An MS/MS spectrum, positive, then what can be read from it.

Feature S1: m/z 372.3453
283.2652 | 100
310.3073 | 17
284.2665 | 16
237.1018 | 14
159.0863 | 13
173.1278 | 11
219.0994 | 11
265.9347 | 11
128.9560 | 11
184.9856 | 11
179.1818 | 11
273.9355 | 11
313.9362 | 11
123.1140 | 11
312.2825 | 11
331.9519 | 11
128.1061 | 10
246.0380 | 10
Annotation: Ion formula probably C22H46NO3+. Some main peaks are unassigned, so the spectrum may be mixed. tR 414 s.

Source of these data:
MS platform: impact
Material: sea surface water
Method: injection 20 uL
Extract: carbon solid-phase filter
Title: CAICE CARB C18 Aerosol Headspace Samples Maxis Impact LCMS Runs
Tags: CAICE
